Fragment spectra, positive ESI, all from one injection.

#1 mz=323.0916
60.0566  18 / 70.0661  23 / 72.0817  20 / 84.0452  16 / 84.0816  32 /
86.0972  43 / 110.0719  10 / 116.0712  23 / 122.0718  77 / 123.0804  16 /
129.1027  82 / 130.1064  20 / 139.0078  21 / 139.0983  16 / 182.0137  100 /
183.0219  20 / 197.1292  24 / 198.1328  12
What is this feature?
Low-mass fragments fit 139.0983 C6H11N4+, 122.0718 C6H8N3+, 116.0712 C5H10NO2+, 110.0719 C5H8N3+, 86.0972 C5H12N+, 84.0816 C5H10N+, 84.0452 C4H6NO+, 72.0817 C4H10N+, 70.0661 C4H8N+. Possible markers: 86.0972 (leucine or isoleucine immonium), 84.0816 (lysine or pipecolate immonium), 84.0452 (glutamate or glutamine fragment). Retention time: 8.5 min.

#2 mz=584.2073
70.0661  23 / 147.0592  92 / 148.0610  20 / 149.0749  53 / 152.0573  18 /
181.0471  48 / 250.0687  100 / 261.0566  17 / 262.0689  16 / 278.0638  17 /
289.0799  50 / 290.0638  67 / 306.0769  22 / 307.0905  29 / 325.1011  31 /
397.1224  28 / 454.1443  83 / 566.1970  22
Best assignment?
Neutral losses: H2O to 566.1970. Low-mass fragments fit 70.0661 C4H8N+. Possible markers: 70.0661 (proline immonium). Tentative formulas, best first: C29H34N3O8S+ (96% of fragment height). Retention time: 8.2 min.

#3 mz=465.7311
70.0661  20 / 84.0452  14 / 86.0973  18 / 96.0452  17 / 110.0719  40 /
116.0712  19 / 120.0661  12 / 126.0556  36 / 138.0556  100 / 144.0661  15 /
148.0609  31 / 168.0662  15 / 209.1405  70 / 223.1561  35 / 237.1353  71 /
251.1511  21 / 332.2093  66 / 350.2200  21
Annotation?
Low-mass fragments fit 144.0661 C6H10NO3+, 120.0661 C4H10NO3+, 116.0712 C5H10NO2+, 110.0719 C5H8N3+, 96.0452 C5H6NO+, 86.0973 C5H12N+, 84.0452 C4H6NO+, 70.0661 C4H8N+. Possible markers: 110.0719 (histidine immonium), 86.0973 (leucine or isoleucine immonium), 70.0661 (proline immonium). Retention time: 8.1 min.

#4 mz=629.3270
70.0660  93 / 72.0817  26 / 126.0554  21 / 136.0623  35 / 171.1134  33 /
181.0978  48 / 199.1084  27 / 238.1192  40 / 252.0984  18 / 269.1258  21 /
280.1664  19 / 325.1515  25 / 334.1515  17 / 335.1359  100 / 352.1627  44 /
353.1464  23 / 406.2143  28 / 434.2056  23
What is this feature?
Low-mass fragments fit 72.0817 C4H10N+, 70.0660 C4H8N+. Possible markers: 70.0660 (proline immonium). Retention time: 8.3 min.

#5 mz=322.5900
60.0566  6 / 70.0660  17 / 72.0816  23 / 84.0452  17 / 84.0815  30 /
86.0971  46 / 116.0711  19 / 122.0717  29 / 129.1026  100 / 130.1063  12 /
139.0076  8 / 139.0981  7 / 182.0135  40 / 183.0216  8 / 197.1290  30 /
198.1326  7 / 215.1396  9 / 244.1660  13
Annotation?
Low-mass fragments fit 122.0717 C6H8N3+, 116.0711 C5H10NO2+, 86.0971 C5H12N+, 84.0815 C5H10N+, 84.0452 C4H6NO+, 72.0816 C4H10N+, 70.0660 C4H8N+. Possible markers: 86.0971 (leucine or isoleucine immonium), 84.0815 (lysine or pipecolate immonium), 84.0452 (glutamate or glutamine fragment). Retention time: 8.4 min.

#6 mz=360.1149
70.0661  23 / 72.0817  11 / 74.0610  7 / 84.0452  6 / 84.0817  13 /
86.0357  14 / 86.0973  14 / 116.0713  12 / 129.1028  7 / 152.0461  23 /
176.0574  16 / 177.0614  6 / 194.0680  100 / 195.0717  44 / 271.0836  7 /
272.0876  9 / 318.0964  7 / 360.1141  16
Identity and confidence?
Low-mass fragments fit 152.0461 C6H6N3O2+, 116.0713 C5H10NO2+, 86.0973 C5H12N+, 84.0817 C5H10N+, 84.0452 C4H6NO+, 74.0610 C3H8NO+, 72.0817 C4H10N+, 70.0661 C4H8N+. Possible markers: 70.0661 (proline immonium). Retention time: 8.3 min.

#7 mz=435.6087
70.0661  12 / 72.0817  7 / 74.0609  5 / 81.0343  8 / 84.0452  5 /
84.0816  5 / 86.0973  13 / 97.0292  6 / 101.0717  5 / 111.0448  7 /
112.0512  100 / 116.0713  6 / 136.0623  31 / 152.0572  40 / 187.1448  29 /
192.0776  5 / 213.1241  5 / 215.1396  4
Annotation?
Low-mass fragments fit 116.0713 C5H10NO2+, 112.0512 C4H6N3O+, 111.0448 C6H7O2+, 101.0717 C4H9N2O+, 97.0292 C5H5O2+, 86.0973 C5H12N+, 81.0343 C5H5O+, 72.0817 C4H10N+, 70.0661 C4H8N+. Retention time: 8.2 min.

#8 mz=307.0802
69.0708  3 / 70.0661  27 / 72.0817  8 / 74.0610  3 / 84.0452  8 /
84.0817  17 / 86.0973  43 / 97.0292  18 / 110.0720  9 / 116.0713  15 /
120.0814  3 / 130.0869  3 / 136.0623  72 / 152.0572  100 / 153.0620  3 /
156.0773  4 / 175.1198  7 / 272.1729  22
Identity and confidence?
Low-mass fragments fit 116.0713 C5H10NO2+, 97.0292 C5H5O2+, 86.0973 C5H12N+, 84.0817 C5H10N+, 84.0452 C4H6NO+, 72.0817 C4H10N+, 70.0661 C4H8N+. Possible markers: 86.0973 (leucine or isoleucine immonium), 84.0817 (lysine or pipecolate immonium), 70.0661 (proline immonium). Retention time: 8.3 min.

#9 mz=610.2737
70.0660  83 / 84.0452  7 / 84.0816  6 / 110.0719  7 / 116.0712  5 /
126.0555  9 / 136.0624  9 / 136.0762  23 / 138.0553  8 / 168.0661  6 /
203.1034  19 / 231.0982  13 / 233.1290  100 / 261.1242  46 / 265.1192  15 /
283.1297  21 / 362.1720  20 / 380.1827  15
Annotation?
Ion C27H40N5O11+, likely [M+H]+ of C27H39N5O11; structure open. Retention time: 8.3 min.
Peak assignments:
  m/z 380.1827 C18H26N3O6+
  m/z 362.1720 C18H24N3O5+
  m/z 283.1297 C13H19N2O5+
  m/z 265.1192 C13H17N2O4+
  m/z 261.1242 C14H17N2O3+
  m/z 233.1290 C13H17N2O2+
  m/z 231.0982 C9H15N2O5+
  m/z 203.1034 C8H15N2O4+
  m/z 168.0661 C8H10NO3+
  m/z 138.0553 C7H8NO2+
  m/z 136.0762 C8H10NO+
  m/z 136.0624 C5H6N5+
  m/z 126.0555 C6H8NO2+
  m/z 116.0712 C5H10NO2+
  m/z 110.0719 C5H8N3+
  m/z 84.0816 C5H10N+
  m/z 84.0452 C4H6NO+
  m/z 70.0660 C4H8N+

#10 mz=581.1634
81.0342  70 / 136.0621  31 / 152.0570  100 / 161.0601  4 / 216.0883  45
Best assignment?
Tentatively Nc1nc2c(ncn2C2CC(O)C(COP(=O)(O)OCC3OC(n4cnc5c(N)ncnc54)CC3O)O2)c(=O)[nH]1 or a related isomer (C20H25N10O9P, [M+H]+). Likely class: Purine nucleotides. Retention time: 8.2 min.
Possible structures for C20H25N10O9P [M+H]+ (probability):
  Nc1nc2c(ncn2C2CC(O)C(COP(=O)(O)OC3CC(n4cnc5c(N)ncnc54)OC3CO)O2)c(=O)[nH]1, p=0.25
  Nc1nc2c(ncn2C2CC(O)C(COP(=O)(O)OCC3OC(n4cnc5c(N)ncnc54)CC3O)O2)c(=O)[nH]1, p=0.20
  Nc1nc2c(ncn2C2CC(OP(=O)(O)OCC3OC(n4cnc5c(N)ncnc54)CC3O)C(CO)O2)c(=O)[nH]1, p=0.06
  Nc1nc2c(ncn2C2OC(CO)CC2OP(=O)(O)OCC2OC(n3cnc4c(N)ncnc43)CC2O)c(=O)[nH]1, p=0.04
  none of these, p=0.45
Peak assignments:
  m/z 81.0342 C5H5O+

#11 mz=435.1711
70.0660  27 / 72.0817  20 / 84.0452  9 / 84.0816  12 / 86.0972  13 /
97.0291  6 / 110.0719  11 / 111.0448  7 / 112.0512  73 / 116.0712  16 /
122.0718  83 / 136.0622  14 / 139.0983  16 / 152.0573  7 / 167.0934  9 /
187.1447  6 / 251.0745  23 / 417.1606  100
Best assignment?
Neutral losses: H2O to 417.1606. Low-mass fragments fit 139.0983 C6H11N4+, 122.0718 C6H8N3+, 116.0712 C5H10NO2+, 112.0512 C4H6N3O+, 111.0448 C6H7O2+, 110.0719 C5H8N3+, 97.0291 C5H5O2+, 86.0972 C5H12N+, 84.0816 C5H10N+, 84.0452 C4H6NO+, 72.0817 C4H10N+, 70.0660 C4H8N+. Possible markers: 70.0660 (proline immonium). Tentative formulas, best first: C18H21F2N8O3+ (100% of fragment height); C21H20FN8O2+ (100% of fragment height). Retention time: 8.4 min.

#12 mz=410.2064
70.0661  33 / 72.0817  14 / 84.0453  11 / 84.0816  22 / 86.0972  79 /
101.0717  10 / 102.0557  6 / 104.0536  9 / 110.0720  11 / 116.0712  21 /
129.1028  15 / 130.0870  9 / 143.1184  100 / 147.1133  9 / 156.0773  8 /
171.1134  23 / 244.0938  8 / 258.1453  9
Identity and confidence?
Low-mass fragments fit 156.0773 C6H10N3O2+, 147.1133 C6H15N2O2+, 130.0870 C6H12NO2+, 116.0712 C5H10NO2+, 102.0557 C4H8NO2+, 101.0717 C4H9N2O+, 86.0972 C5H12N+, 84.0816 C5H10N+, 84.0453 C4H6NO+, 72.0817 C4H10N+, 70.0661 C4H8N+. Possible markers: 84.0816 (lysine or pipecolate immonium), 70.0661 (proline immonium). Retention time: 8.3 min.

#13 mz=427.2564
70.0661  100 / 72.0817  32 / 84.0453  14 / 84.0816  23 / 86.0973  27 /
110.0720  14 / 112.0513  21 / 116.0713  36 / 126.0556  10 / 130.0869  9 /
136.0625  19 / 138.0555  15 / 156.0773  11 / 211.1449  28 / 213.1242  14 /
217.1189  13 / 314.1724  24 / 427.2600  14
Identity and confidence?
Ion C20H35N4O6+, likely [M+H]+ of C20H34N4O6; structure open. This scan alone may not settle the call. Retention time: 8.2 min.
Peak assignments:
  m/z 427.2600 precursor
  m/z 314.1724 C14H24N3O5+
  m/z 217.1189 C9H17N2O4+
  m/z 213.1242 C10H17N2O3+
  m/z 211.1449 C11H19N2O2+
  m/z 156.0773 C6H10N3O2+
  m/z 138.0555 C7H8NO2+
  m/z 130.0869 C6H12NO2+
  m/z 126.0556 C6H8NO2+
  m/z 116.0713 C5H10NO2+
  m/z 112.0513 C4H6N3O+
  m/z 110.0720 C5H8N3+
  m/z 86.0973 C5H12N+
  m/z 84.0816 C5H10N+
  m/z 84.0453 C4H6NO+
  m/z 72.0817 C4H10N+
  m/z 70.0661 C4H8N+

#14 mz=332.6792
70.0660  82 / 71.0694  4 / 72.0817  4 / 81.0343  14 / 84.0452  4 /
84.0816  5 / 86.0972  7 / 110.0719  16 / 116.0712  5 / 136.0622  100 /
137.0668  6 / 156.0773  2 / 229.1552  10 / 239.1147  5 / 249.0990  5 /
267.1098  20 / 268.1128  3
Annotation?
Low-mass fragments fit 116.0712 C5H10NO2+, 110.0719 C5H8N3+, 86.0972 C5H12N+, 84.0816 C5H10N+, 81.0343 C5H5O+, 70.0660 C4H8N+. Possible markers: 110.0719 (histidine immonium), 70.0660 (proline immonium). Retention time: 8.3 min.

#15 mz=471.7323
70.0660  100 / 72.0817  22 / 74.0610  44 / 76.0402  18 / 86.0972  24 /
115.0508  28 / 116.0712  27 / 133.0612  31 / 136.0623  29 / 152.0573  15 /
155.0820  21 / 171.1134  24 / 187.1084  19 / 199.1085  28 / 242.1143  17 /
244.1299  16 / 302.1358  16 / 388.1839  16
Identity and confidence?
Low-mass fragments fit 116.0712 C5H10NO2+, 115.0508 C4H7N2O2+, 86.0972 C5H12N+, 76.0402 C2H6NO2+, 74.0610 C3H8NO+, 72.0817 C4H10N+, 70.0660 C4H8N+. Possible markers: 86.0972 (leucine or isoleucine immonium), 70.0660 (proline immonium). Retention time: 8.5 min.

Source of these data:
Organism: Mus musculus
MS platform: Q-Exactive
Study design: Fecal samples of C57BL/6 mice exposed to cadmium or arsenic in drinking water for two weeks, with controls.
Medium: drinking water
Time: 2 weeks exposure
Strain: C57BL/6
Method: nanoLC Q-Exactive positive DDA
Material: feces
Data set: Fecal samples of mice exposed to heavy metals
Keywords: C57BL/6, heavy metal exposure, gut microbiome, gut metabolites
